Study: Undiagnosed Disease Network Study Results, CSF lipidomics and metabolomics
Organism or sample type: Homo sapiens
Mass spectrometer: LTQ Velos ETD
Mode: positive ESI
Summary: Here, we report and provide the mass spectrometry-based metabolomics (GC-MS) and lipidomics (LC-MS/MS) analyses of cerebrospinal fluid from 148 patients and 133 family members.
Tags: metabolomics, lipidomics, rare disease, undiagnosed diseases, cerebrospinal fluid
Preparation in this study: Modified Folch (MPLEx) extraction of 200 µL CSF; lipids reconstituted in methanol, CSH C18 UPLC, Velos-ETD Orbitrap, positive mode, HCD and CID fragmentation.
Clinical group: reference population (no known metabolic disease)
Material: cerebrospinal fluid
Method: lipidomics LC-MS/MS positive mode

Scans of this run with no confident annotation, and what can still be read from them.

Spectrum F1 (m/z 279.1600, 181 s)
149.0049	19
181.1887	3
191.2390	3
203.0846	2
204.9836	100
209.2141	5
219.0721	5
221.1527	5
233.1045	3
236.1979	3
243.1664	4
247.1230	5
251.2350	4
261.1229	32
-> Composition C16H23O4+; not identified further. This scan alone may not settle the call. Much of the strong signal is not assigned to this ion.

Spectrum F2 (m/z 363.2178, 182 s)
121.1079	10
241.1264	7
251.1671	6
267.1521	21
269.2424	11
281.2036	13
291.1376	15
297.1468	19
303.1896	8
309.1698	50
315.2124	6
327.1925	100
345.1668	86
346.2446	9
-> Composition C21H31O5+; not identified further. This scan alone may not settle the call.

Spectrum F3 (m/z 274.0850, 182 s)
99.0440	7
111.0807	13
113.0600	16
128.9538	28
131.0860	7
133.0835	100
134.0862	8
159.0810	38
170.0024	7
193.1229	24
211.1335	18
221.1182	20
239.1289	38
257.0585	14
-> Neutral losses: NH3 to 257.0585. Low-mass fragments fit 131.0860 C10H11+, 113.0600 C6H9O2+, 111.0807 C7H11O+.

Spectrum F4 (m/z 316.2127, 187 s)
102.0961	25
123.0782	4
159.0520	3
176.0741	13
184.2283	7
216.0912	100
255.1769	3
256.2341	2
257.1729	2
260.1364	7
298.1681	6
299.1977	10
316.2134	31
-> Composition C16H30NO5+; not identified further. This scan alone may not settle the call. Much of the strong signal is not assigned to this ion.

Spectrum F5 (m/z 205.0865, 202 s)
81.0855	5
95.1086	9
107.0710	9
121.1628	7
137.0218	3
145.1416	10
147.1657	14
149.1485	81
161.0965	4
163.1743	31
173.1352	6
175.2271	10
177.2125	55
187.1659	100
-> Tentative composition C12H13O3+. This scan alone may not settle the call. Much of the strong signal is not assigned to this ion.

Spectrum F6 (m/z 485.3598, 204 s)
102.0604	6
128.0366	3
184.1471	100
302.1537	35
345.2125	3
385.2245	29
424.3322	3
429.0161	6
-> Tentative composition C26H49N2O6+. This scan alone may not settle the call. (p = 0.71)

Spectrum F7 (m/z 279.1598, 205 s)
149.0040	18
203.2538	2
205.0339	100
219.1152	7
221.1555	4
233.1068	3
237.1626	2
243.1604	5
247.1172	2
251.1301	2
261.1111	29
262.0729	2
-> Composition C16H23O4+; not identified further. This scan alone may not settle the call. Much of the strong signal is not assigned to this ion.

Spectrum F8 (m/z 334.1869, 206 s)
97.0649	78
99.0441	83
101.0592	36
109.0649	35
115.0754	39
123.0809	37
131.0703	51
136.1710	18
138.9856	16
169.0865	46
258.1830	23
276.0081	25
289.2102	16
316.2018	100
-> Ion C15H28NO7+, likely [M+NH4]+ of C15H24O7; structure open. This scan alone may not settle the call. (p = 0.74).
Peaks: 97.0649: C6H9O+ | 99.0441: C5H7O2+ | 101.0592: C5H9O2+ | 109.0649: C7H9O+ | 115.0754: C6H11O2+ | 123.0809: C8H11O+ | 131.0703: C6H11O3+ | 169.0865: C9H13O3+

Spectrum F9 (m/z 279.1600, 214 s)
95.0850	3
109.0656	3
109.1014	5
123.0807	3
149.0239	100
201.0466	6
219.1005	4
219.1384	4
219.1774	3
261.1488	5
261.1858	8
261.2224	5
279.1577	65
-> Tentatively Dibutyl phthalate, CCCCOC(=O)c1ccccc1C(=O)OCCCC or a related isomer (C16H22O4, [M+H]+). Likely class: Benzene and substituted derivatives. (p = 0.50).
Chance of each structure for C16H22O4 [M+H]+: Dibutyl phthalate, CCCCOC(=O)c1ccccc1C(=O)OCCCC: 50% | Diisobutyl phthalate, CC(C)COC(=O)c1ccccc1C(=O)OCC(C)C: 7% | MEHP, CCCCC(CC)COC(=O)c1ccccc1C(=O)O: 5% | other: 38%
Peaks: 109.1014: C8H13+ | 149.0239: C8H5O3+ | 219.1384: C14H19O2+ | 261.1488: C16H21O3+ | 279.1577: precursor

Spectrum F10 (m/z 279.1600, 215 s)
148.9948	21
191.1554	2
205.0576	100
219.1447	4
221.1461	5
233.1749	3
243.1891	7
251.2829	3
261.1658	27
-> Tentative composition C16H23O4+. This scan alone may not settle the call. Much of the strong signal is not assigned to this ion.

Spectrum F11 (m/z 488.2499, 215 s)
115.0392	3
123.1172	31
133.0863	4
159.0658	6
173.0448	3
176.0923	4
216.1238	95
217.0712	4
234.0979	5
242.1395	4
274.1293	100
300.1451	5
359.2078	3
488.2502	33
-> Tentative composition C23H38NO10+. (p = 0.69).
Peaks: 123.1172: C9H15+ | 133.0863: C6H13O3+ | 159.0658: C7H11O4+ | 176.0923: C7H14NO4+ | 216.1238: C10H18NO4+ | 217.0712: C9H13O6+ | 234.0979: C9H16NO6+ | 242.1395: C12H20NO4+ | 274.1293: C12H20NO6+ | 300.1451: C14H22NO6+ | 488.2502: precursor

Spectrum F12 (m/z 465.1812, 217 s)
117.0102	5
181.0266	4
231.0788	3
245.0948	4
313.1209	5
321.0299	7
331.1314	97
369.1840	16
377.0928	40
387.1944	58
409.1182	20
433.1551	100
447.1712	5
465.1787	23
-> Neutral losses: CH4O to 433.1551, C4H8 to 409.1182. Candidate ion formulas, none certain: C20H35O8P2+ 0.66. If right, neutral C20H34O8P2, [M+H]+. Assuming C20H35O8P2+: peaks explained: 447.1712 C20H33O7P2+, 433.1551 C19H31O7P2+, 409.1182 C16H27O8P2+, 377.0928 C15H23O7P2+, 369.1840 C19H30O5P+, 321.0299 C11H15O7P2+, 313.1209 C15H22O5P+, 245.0948 C11H18O4P+, 181.0266 C5H10O5P+.

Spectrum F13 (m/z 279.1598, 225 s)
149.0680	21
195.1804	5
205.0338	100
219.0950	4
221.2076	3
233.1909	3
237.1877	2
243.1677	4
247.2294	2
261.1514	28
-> Composition C16H23O4+; not identified further. This scan alone may not settle the call. Much of the strong signal is not assigned to this ion.

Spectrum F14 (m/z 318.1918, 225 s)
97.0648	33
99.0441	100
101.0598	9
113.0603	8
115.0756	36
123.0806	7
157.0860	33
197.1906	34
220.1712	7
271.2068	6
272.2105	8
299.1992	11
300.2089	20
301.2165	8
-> Tentative composition C15H28NO6+. (p = 0.68).
Peaks: 97.0648: C6H9O+ | 99.0441: C5H7O2+ | 101.0598: C5H9O2+ | 113.0603: C6H9O2+ | 115.0756: C6H11O2+ | 123.0806: C8H11O+ | 157.0860: C8H13O3+ | 197.1906: C13H25O+ | 220.1712: C14H22NO+

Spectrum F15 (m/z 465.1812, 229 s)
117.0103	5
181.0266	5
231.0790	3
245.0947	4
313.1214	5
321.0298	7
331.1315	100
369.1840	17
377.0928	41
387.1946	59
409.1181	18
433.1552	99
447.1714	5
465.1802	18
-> Neutral losses: CH4O to 433.1552, C4H8 to 409.1181. Candidate ion formulas, none certain: C20H35O8P2+ 0.64. If right, neutral C20H34O8P2, [M+H]+. Assuming C20H35O8P2+: peaks explained: 447.1714 C20H33O7P2+, 433.1552 C19H31O7P2+, 409.1181 C16H27O8P2+, 377.0928 C15H23O7P2+, 369.1840 C19H30O5P+, 321.0298 C11H15O7P2+, 313.1214 C15H22O5P+, 181.0266 C5H10O5P+.

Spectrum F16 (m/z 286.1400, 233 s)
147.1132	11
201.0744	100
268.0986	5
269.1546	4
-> Low-mass fragments fit 147.1132 C6H15N2O2+. Candidate ion formulas, none certain: C12H20N3O5+ 0.44.

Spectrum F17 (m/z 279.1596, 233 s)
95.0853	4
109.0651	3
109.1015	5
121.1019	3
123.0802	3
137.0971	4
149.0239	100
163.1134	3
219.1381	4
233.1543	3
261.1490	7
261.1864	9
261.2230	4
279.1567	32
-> Ion C16H23O4+, likely [M+H]+ of C16H22O4; structure open. Likely class: Benzene and substituted derivatives. (p = 0.94).
Chance of each structure for C16H22O4 [M+H]+: Dibutyl phthalate, CCCCOC(=O)c1ccccc1C(=O)OCCCC: 30% | Diisobutyl phthalate, CC(C)COC(=O)c1ccccc1C(=O)OCC(C)C: 7% | MEHP, CCCCC(CC)COC(=O)c1ccccc1C(=O)O: 5% | other: 58%
Peaks: 109.1015: C8H13+ | 149.0239: C8H5O3+ | 219.1381: C14H19O2+ | 261.1490: C16H21O3+ | 279.1567: precursor

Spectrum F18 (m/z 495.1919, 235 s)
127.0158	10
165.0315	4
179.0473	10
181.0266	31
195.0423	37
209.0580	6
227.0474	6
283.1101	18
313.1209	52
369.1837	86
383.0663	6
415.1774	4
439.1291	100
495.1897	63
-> Neutral losses: C4H8 to 439.1291. Candidate ion formulas, none certain: C21H37O9P2+ 0.62. If right, neutral C21H36O9P2, [M+H]+. Assuming C21H37O9P2+: peaks explained: 439.1291 C17H29O9P2+, 383.0663 C13H21O9P2+, 369.1837 C19H30O5P+, 313.1209 C15H22O5P+, 283.1101 C14H20O4P+, 227.0474 C10H12O4P+, 209.0580 C7H14O5P+, 195.0423 C6H12O5P+, 181.0266 C5H10O5P+, 179.0473 C6H12O4P+, 165.0315 C5H10O4P+, 127.0158 C2H8O4P+.

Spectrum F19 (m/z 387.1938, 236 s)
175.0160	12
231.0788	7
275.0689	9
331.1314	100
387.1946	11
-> Neutral losses: C4H8 to 331.1314. Candidate ion formulas, none certain: C19H32O6P+ 0.56; C24H28NaO3+ 0.09. If right, neutral C19H31O6P, [M+H]+. Assuming C19H32O6P+: peaks explained: 331.1314 C15H24O6P+, 275.0689 C11H16O6P+, 231.0788 C10H16O4P+, 175.0160 C6H8O4P+.

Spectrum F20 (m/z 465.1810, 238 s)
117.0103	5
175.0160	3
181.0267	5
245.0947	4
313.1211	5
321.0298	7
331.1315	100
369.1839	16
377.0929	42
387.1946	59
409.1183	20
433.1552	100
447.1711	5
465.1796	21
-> Neutral losses: CH4O to 433.1552, C4H8 to 409.1183. Candidate ion formulas, none certain: C20H35O8P2+ 0.63. If right, neutral C20H34O8P2, [M+H]+. Assuming C20H35O8P2+: fragments: 447.1711 C20H33O7P2+, 433.1552 C19H31O7P2+, 409.1183 C16H27O8P2+, 377.0929 C15H23O7P2+, 369.1839 C19H30O5P+, 321.0298 C11H15O7P2+, 313.1211 C15H22O5P+, 181.0267 C5H10O5P+.

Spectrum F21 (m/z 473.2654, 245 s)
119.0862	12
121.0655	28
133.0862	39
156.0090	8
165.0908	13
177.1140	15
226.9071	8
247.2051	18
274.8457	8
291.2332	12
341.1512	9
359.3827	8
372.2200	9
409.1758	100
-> Low-mass fragments fit 133.0862 C6H13O3+, 121.0655 C8H9O+, 119.0862 C9H11+. Commonly read as 133.0862 (polyethylene glycol unit), though other structures fit.

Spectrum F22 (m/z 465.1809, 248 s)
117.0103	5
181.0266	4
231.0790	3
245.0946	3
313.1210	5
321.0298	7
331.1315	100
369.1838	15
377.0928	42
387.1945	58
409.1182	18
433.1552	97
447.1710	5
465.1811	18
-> Neutral losses: CH4O to 433.1552, C4H8 to 409.1182. Candidate ion formulas, none certain: C20H35O8P2+ 0.63. If right, neutral C20H34O8P2, [M+H]+. Assuming C20H35O8P2+: peaks explained: 447.1710 C20H33O7P2+, 433.1552 C19H31O7P2+, 409.1182 C16H27O8P2+, 377.0928 C15H23O7P2+, 369.1838 C19H30O5P+, 321.0298 C11H15O7P2+, 313.1210 C15H22O5P+, 181.0266 C5H10O5P+.

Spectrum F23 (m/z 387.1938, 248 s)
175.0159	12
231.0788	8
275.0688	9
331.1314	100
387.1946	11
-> Neutral losses: C4H8 to 331.1314. Candidate ion formulas, none certain: C19H32O6P+ 0.56; C24H28NaO3+ 0.09. If right, neutral C19H31O6P, [M+H]+. Assuming C19H32O6P+: assigned ions: 331.1314 C15H24O6P+, 275.0688 C11H16O6P+, 231.0788 C10H16O4P+, 175.0159 C6H8O4P+.

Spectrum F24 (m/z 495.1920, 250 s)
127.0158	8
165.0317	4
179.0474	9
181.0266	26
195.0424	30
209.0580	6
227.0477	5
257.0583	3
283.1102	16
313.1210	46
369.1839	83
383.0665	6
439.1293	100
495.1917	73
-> Neutral losses: C4H8 to 439.1293. Candidate ion formulas, none certain: C21H37O9P2+ 0.80. If right, neutral C21H36O9P2, [M+H]+. Assuming C21H37O9P2+: peaks explained: 439.1293 C17H29O9P2+, 383.0665 C13H21O9P2+, 369.1839 C19H30O5P+, 313.1210 C15H22O5P+, 283.1102 C14H20O4P+, 227.0477 C10H12O4P+, 209.0580 C7H14O5P+, 195.0424 C6H12O5P+, 181.0266 C5H10O5P+, 179.0474 C6H12O4P+, 127.0158 C2H8O4P+.

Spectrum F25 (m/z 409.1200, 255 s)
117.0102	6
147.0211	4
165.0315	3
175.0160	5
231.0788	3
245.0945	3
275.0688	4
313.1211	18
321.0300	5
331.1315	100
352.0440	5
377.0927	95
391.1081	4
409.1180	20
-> Likely metal adduct ion. (p = 0.80)

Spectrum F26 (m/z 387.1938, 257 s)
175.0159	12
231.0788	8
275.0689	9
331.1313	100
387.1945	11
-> Neutral losses: C4H8 to 331.1313. Candidate ion formulas, none certain: C19H32O6P+ 0.56; C24H28NaO3+ 0.09. If right, neutral C19H31O6P, [M+H]+. Assuming C19H32O6P+: fragment formulas: 331.1313 C15H24O6P+, 275.0689 C11H16O6P+, 231.0788 C10H16O4P+, 175.0159 C6H8O4P+.

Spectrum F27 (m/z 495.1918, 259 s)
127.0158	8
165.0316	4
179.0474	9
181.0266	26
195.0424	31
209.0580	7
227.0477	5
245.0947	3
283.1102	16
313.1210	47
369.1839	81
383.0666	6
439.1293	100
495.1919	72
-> Neutral losses: C4H8 to 439.1293. Candidate ion formulas, none certain: C21H37O9P2+ 0.80. If right, neutral C21H36O9P2, [M+H]+. Assuming C21H37O9P2+: peaks explained: 439.1293 C17H29O9P2+, 383.0666 C13H21O9P2+, 369.1839 C19H30O5P+, 313.1210 C15H22O5P+, 283.1102 C14H20O4P+, 227.0477 C10H12O4P+, 209.0580 C7H14O5P+, 195.0424 C6H12O5P+, 181.0266 C5H10O5P+, 179.0474 C6H12O4P+, 127.0158 C2H8O4P+.

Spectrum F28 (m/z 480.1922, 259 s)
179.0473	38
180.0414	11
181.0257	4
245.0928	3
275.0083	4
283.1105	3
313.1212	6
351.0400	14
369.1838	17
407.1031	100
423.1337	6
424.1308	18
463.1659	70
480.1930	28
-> Neutral losses: NH3 to 463.1659, C4H8 to 424.1308. Candidate ion formulas, none certain: C20H36NO8P2+ 0.25.

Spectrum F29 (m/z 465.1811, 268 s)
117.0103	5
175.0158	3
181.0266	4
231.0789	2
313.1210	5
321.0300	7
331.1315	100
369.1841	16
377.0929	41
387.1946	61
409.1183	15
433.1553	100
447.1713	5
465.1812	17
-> Neutral losses: CH4O to 433.1553, C4H8 to 409.1183. Candidate ion formulas, none certain: C20H35O8P2+ 0.62. If right, neutral C20H34O8P2, [M+H]+. Assuming C20H35O8P2+: fragments: 447.1713 C20H33O7P2+, 433.1553 C19H31O7P2+, 409.1183 C16H27O8P2+, 377.0929 C15H23O7P2+, 369.1841 C19H30O5P+, 321.0300 C11H15O7P2+, 313.1210 C15H22O5P+, 181.0266 C5H10O5P+.
